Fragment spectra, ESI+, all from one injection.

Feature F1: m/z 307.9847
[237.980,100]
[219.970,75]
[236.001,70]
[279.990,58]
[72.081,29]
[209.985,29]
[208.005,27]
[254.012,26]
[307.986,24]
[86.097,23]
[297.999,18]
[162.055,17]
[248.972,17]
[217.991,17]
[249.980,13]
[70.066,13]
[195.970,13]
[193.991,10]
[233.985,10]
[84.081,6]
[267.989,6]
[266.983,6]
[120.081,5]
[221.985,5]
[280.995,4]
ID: Likely iron adduct ion: FeC11H10NO6+. (p = 0.86). RT = 93 s

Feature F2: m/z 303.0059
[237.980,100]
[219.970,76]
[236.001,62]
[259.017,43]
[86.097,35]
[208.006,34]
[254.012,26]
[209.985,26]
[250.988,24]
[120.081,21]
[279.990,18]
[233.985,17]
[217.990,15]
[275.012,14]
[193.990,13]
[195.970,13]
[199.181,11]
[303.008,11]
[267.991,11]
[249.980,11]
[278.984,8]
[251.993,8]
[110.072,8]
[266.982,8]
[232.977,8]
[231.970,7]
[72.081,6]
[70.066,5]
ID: Likely iron adduct ion: FeC12H11N2O4+. (p = 0.75). RT = 93 s

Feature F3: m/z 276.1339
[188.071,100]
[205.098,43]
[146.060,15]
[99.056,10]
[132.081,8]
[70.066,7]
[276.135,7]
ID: Likely Alanyl-tryptophan, CC(N)C(=O)NC(Cc1c[nH]c2ccccc12)C(=O)O or a close isomer (C14H17N3O3, [M+H]+). Class: Carboxylic acids and derivatives. (p = 0.73). RT = 93 s.
Peak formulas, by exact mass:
- 70.066 C4H8N+
- 99.056 C4H7N2O+
- 132.081 C9H10N+
- 146.060 C9H8NO+
- 188.071 C11H10NO2+ (C3H8N2O lost)
- 205.098 C11H13N2O2+ (C3H5NO lost)
- 276.135 precursor
Ranked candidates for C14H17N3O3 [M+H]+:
- Alanyl-tryptophan, CC(N)C(=O)NC(Cc1c[nH]c2ccccc12)C(=O)O (0.73)
- not listed (0.27)

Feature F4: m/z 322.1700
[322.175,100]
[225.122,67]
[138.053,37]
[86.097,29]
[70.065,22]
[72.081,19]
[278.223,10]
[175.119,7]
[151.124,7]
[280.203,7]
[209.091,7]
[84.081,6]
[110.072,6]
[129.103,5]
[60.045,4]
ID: Low-mass fragments fit 151.124 C9H15N2+, 129.103 C6H13N2O+, 86.097 C5H12N+, 84.081 C5H10N+, 72.081 C4H10N+, 70.065 C4H8N+, 60.045 C2H6NO+. RT = 94 s

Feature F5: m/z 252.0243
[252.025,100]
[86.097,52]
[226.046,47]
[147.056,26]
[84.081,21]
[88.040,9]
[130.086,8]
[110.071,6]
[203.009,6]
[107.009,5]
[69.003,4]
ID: Low-mass fragments fit 88.040 C3H6NO2+. RT = 99 s

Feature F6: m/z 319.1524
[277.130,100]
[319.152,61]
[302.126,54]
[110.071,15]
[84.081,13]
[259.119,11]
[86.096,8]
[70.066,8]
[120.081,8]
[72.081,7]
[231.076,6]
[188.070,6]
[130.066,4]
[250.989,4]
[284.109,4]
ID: Ion formula probably C14H19N6O3+. A better scan would help confirm this. (p = 0.71). RT = 99 s.
Peak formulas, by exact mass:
- 70.066 C4H8N+
- 72.081 C4H10N+
- 84.081 C5H10N+
- 86.096 C5H12N+
- 110.071 C5H8N3+
- 120.081 C8H10N+
- 130.066 C9H8N+
- 188.070 C11H10NO2+
- 231.076 C12H11N2O3+ (C2H8N4 lost)
- 259.119 C13H15N4O2+ (CH4N2O lost)
- 277.130 C13H17N4O3+ (CH2N2 lost)
- 302.126 C14H16N5O3+ (NH3 lost)
- 319.152 precursor

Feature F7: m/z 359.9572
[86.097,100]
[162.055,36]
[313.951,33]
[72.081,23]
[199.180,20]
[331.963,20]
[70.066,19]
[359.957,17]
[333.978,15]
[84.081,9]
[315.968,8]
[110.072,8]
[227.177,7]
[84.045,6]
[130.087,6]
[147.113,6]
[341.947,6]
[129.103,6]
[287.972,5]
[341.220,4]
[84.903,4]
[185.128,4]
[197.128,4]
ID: Precursor loses CO to 331.963. Low-mass fragments fit 147.113 C6H15N2O2+, 130.087 C6H12NO2+, 129.103 C6H13N2O+, 110.072 C5H8N3+, 86.097 C5H12N+, 84.081 C5H10N+, 84.045 C4H6NO+, 72.081 C4H10N+, 70.066 C4H8N+. RT = 103 s

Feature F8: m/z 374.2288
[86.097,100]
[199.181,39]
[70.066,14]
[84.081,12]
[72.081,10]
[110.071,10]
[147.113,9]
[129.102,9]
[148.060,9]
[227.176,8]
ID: [M+H]+ of C17H31N3O6; a weak lead is Ile-Ile-Glu, CCC(C)C(N)C(=O)NC(C(=O)NC(CCC(=O)O)C(=O)O)C(C)CC or something close to it. (p = 0.51). RT = 104 s.
Peak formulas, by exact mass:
- 70.066 C4H8N+
- 72.081 C4H10N+
- 84.081 C5H10N+
- 86.097 C5H12N+
- 110.071 C5H8N3+
- 129.102 C6H13N2O+
- 147.113 C6H15N2O2+
- 148.060 C5H10NO4+
- 199.181 C11H23N2O+
- 227.176 C12H23N2O2+
Ranked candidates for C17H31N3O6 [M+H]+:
- Ile-Ile-Glu, CCC(C)C(N)C(=O)NC(C(=O)NC(CCC(=O)O)C(=O)O)C(C)CC (0.16)
- Leu-Leu-Glu, CC(C)CC(N)C(=O)NC(CC(C)C)C(=O)NC(CCC(=O)O)C(=O)O (0.10)
- Ile-Leu-Glu, CCC(C)C(N)C(=O)NC(CC(C)C)C(=O)NC(CCC(=O)O)C(=O)O (0.07)
- Leu-Ile-Glu, CCC(C)C(NC(=O)C(N)CC(C)C)C(=O)NC(CCC(=O)O)C(=O)O (0.05)
- not listed (0.62)

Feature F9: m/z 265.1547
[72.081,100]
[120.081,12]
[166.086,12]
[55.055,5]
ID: Likely Valylphenylalanine, CC(C)C(N)C(=O)NC(Cc1ccccc1)C(=O)O or a close isomer (C14H20N2O3, [M+H]+). (p = 0.77). RT = 109 s.
Peak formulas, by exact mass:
- 55.055 C4H7+
- 72.081 C4H10N+
- 120.081 C8H10N+
- 166.086 C9H12NO2+ (C5H9NO lost)
Ranked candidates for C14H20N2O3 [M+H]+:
- Valylphenylalanine, CC(C)C(N)C(=O)NC(Cc1ccccc1)C(=O)O (0.77)
- not listed (0.23)

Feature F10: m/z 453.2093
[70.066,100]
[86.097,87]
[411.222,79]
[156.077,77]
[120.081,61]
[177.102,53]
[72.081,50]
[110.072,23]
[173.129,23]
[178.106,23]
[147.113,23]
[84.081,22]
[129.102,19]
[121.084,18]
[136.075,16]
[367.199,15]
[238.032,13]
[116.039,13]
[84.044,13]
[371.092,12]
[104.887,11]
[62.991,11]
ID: Ion formula probably C19H29N6O7+. This ion alone may not settle the call. (p = 0.88). RT = 115 s.
Peak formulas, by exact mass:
- 70.066 C4H8N+
- 72.081 C4H10N+
- 84.044 C4H6NO+
- 84.081 C5H10N+
- 86.097 C5H12N+
- 110.072 C5H8N3+
- 120.081 C8H10N+
- 129.102 C6H13N2O+
- 136.075 C8H10NO+
- 147.113 C6H15N2O2+
- 156.077 C6H10N3O2+
- 173.129 C8H17N2O2+
- 177.102 C10H13N2O+
- 367.199 C17H27N4O5+ (C2H2N2O2 lost)

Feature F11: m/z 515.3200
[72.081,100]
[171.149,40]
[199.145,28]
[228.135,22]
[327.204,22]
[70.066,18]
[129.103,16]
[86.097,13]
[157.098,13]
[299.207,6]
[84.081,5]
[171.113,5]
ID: Likely formula C23H42N6O7 ([M+H]+, ion C23H43N6O7+). (p = 0.82). RT = 115 s.
Peak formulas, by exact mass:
- 70.066 C4H8N+
- 72.081 C4H10N+
- 84.081 C5H10N+
- 86.097 C5H12N+
- 129.103 C6H13N2O+
- 157.098 C7H13N2O2+
- 171.113 C8H15N2O2+
- 171.149 C9H19N2O+
- 199.145 C10H19N2O2+
- 228.135 C10H18N3O3+
- 299.207 C14H27N4O3+
- 327.204 C15H27N4O4+
Ranked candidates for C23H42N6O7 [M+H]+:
- CC(NC(=O)C(NC(=O)C(C)NC(=O)CNC(=O)C(NC(=O)C(N)C(C)C)C(C)C)C(C)C)C(=O)O (in silico) (0.13)
- not listed (0.87)

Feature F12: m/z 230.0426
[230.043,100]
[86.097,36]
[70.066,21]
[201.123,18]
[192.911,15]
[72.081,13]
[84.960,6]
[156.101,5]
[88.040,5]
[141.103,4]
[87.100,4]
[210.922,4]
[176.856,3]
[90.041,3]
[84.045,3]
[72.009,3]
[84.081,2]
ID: Ion formula probably C10H9NNaO4+. This ion alone may not settle the call. RT = 118 s

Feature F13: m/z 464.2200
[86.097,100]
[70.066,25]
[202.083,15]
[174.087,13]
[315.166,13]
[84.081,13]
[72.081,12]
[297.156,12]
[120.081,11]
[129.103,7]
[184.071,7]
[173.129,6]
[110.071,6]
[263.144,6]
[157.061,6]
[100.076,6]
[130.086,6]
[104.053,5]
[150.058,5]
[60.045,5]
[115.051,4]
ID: Likely formula C18H33N5O7S ([M+H]+, ion C18H34N5O7S+). (p = 0.83). RT = 120 s.
Peak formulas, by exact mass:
- 60.045 C2H6NO+
- 70.066 C4H8N+
- 72.081 C4H10N+
- 84.081 C5H10N+
- 86.097 C5H12N+
- 100.076 C5H10NO+
- 104.053 C4H10NS+
- 110.071 C5H8N3+
- 115.051 C4H7N2O2+
- 120.081 C8H10N+
- 129.103 C6H13N2O+
- 130.086 C6H12NO2+
- 150.058 C5H12NO2S+
- 157.061 C6H9N2O3+
- 173.129 C8H17N2O2+
- 174.087 C6H12N3O3+
- 184.071 C7H10N3O3+
- 202.083 C7H12N3O4+
- 263.144 C11H23N2O3S+
- 297.156 C13H21N4O4+
- 315.166 C13H23N4O5+
Ranked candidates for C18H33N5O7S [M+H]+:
- CCC(C)C(NC(=O)C(CO)NC(=O)C(N)CC(N)=O)C(=O)NC(CCSC)C(=O)O (in silico) (0.10)
- CSCCC(NC(=O)C(CC(C)C)NC(=O)C(CO)NC(=O)C(N)CC(N)=O)C(=O)O (in silico) (0.06)
- not listed (0.84)

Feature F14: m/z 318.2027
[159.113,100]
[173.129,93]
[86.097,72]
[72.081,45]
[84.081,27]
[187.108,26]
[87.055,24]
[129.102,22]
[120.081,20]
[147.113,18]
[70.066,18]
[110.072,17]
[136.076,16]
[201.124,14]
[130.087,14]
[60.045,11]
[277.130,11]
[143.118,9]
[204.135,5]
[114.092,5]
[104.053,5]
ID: [M+H]+ of C14H27N3O5; a weak lead is Ser-Val-Leu, CC(C)CC(NC(=O)C(NC(=O)C(N)CO)C(C)C)C(=O)O or something close to it. Class: Carboxylic acids and derivatives. (p = 0.51). RT = 121 s.
Peak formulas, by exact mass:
- 60.045 C2H6NO+
- 70.066 C4H8N+
- 72.081 C4H10N+
- 84.081 C5H10N+
- 86.097 C5H12N+
- 87.055 C3H7N2O+
- 110.072 C5H8N3+
- 114.092 C6H12NO+
- 120.081 C8H10N+
- 129.102 C6H13N2O+
- 130.087 C6H12NO2+
- 136.076 C8H10NO+
- 143.118 C7H15N2O+
- 147.113 C6H15N2O2+
- 159.113 C7H15N2O2+
- 173.129 C8H17N2O2+
- 187.108 C8H15N2O3+
- 201.124 C9H17N2O3+
- 204.135 C8H18N3O3+
Ranked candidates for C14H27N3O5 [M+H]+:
- Ser-Val-Ile, CCC(C)C(NC(=O)C(NC(=O)C(N)CO)C(C)C)C(=O)O (0.20)
- Ser-Val-Leu, CC(C)CC(NC(=O)C(NC(=O)C(N)CO)C(C)C)C(=O)O (0.15)
- Ser-Leu-Val, CC(C)CC(NC(=O)C(N)CO)C(=O)NC(C(=O)O)C(C)C (0.07)
- not listed (0.58)

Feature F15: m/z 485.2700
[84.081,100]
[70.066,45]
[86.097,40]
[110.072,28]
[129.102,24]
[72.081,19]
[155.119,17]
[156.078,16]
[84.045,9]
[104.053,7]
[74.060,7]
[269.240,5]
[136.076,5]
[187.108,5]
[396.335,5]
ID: Ion formula probably C21H37N6O7+. A better scan would help confirm this. (p = 0.69). RT = 122 s.
Peak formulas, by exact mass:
- 70.066 C4H8N+
- 72.081 C4H10N+
- 74.060 C3H8NO+
- 84.045 C4H6NO+
- 84.081 C5H10N+
- 86.097 C5H12N+
- 110.072 C5H8N3+
- 129.102 C6H13N2O+
- 136.076 C8H10NO+
- 155.119 C8H15N2O+
- 156.078 C6H10N3O2+
- 187.108 C8H15N2O3+

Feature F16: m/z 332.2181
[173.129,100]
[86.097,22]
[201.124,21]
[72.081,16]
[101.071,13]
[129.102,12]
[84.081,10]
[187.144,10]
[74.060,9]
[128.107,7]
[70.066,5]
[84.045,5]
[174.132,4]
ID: Likely formula C15H29N3O5 ([M+H]+, ion C15H30N3O5+). (p = 0.97). RT = 122 s.
Peak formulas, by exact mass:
- 70.066 C4H8N+
- 72.081 C4H10N+
- 74.060 C3H8NO+
- 84.045 C4H6NO+
- 84.081 C5H10N+
- 86.097 C5H12N+
- 101.071 C4H9N2O+
- 128.107 C7H14NO+
- 129.102 C6H13N2O+
- 173.129 C8H17N2O2+
- 187.144 C9H19N2O2+
- 201.124 C9H17N2O3+
Ranked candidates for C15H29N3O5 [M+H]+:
- Thr-Val-Leu, CC(C)CC(NC(=O)C(NC(=O)C(N)C(C)O)C(C)C)C(=O)O (0.20)
- Thr-Val-Ile, CCC(C)C(NC(=O)C(NC(=O)C(N)C(C)O)C(C)C)C(=O)O (0.14)
- not listed (0.66)

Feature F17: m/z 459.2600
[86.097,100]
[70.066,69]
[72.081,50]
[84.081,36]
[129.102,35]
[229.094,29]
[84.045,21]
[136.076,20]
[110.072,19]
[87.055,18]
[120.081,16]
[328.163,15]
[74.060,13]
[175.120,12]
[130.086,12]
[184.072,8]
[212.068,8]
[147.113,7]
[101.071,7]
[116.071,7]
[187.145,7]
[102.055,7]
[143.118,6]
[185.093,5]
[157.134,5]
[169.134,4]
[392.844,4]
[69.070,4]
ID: Ion formula probably C24H35N4O5+. This spectrum alone may not be enough to confirm it. (p = 0.67). RT = 125 s.
Peak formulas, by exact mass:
- 69.070 C5H9+
- 70.066 C4H8N+
- 72.081 C4H10N+
- 74.060 C3H8NO+
- 84.045 C4H6NO+
- 84.081 C5H10N+
- 86.097 C5H12N+
- 87.055 C3H7N2O+
- 101.071 C4H9N2O+
- 102.055 C4H8NO2+
- 110.072 C5H8N3+
- 116.071 C5H10NO2+
- 120.081 C8H10N+
- 129.102 C6H13N2O+
- 130.086 C6H12NO2+
- 136.076 C8H10NO+
- 143.118 C7H15N2O+
- 147.113 C6H15N2O2+
- 157.134 C8H17N2O+
- 169.134 C9H17N2O+
- 175.120 C6H15N4O2+
- 184.072 C7H10N3O3+
- 185.093 C8H13N2O3+
- 187.145 C9H19N2O2+
- 212.068 C8H10N3O4+
- 229.094 C8H13N4O4+
Ranked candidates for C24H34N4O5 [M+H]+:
- CC(C)C(N)C(=O)N1CCCC1C(=O)N1CCCC1C(=O)NC(Cc1ccccc1)C(=O)O (in silico) (0.14)
- not listed (0.86)

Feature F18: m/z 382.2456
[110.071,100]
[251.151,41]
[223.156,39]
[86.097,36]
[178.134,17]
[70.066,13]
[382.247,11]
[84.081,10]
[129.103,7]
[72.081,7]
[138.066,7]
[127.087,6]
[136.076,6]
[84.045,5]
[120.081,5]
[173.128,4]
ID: [M+H]+ of C18H31N5O4; a weak lead is CCC(C)C(NC(=O)C(Cc1cnc[nH]1)NC(=O)C(N)CC(C)C)C(=O)O or something close to it. Class: Polypeptides. (p = 0.52). RT = 127 s.
Peak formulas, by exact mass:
- 70.066 C4H8N+
- 72.081 C4H10N+
- 84.045 C4H6NO+
- 84.081 C5H10N+
- 86.097 C5H12N+
- 110.071 C5H8N3+
- 120.081 C8H10N+
- 127.087 C6H11N2O+
- 129.103 C6H13N2O+
- 136.076 C8H10NO+
- 138.066 C6H8N3O+
- 173.128 C8H17N2O2+
- 178.134 C10H16N3+
- 223.156 C11H19N4O+
- 251.151 C12H19N4O2+
- 382.247 precursor

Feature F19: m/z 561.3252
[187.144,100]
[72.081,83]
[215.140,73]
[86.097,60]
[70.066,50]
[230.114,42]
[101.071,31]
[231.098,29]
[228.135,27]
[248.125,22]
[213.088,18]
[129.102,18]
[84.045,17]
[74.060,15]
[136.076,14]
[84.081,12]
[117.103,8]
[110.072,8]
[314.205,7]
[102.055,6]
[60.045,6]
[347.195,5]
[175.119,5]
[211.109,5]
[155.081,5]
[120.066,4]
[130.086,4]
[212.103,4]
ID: Likely formula C24H44N6O9 ([M+H]+, ion C24H45N6O9+). (p = 0.71). RT = 130 s.
Peak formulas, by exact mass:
- 60.045 C2H6NO+
- 70.066 C4H8N+
- 72.081 C4H10N+
- 74.060 C3H8NO+
- 84.045 C4H6NO+
- 84.081 C5H10N+
- 86.097 C5H12N+
- 101.071 C4H9N2O+
- 102.055 C4H8NO2+
- 110.072 C5H8N3+
- 117.103 C5H13N2O+
- 120.066 C4H10NO3+
- 129.102 C6H13N2O+
- 130.086 C6H12NO2+
- 136.076 C8H10NO+
- 155.081 C7H11N2O2+
- 175.119 C6H15N4O2+
- 187.144 C9H19N2O2+
- 211.109 C10H15N2O3+
- 212.103 C9H14N3O3+
- 213.088 C9H13N2O4+
- 215.140 C10H19N2O3+
- 228.135 C10H18N3O3+
- 230.114 C9H16N3O4+
- 231.098 C9H15N2O5+
- 248.125 C9H18N3O5+
- 314.205 C10H28N5O6+

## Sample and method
Species: Mus musculus
MS platform: Q Exactive
Sample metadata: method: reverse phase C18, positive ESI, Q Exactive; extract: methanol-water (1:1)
Data set: ABX 3D Mouse Plates 1-16
MassIVE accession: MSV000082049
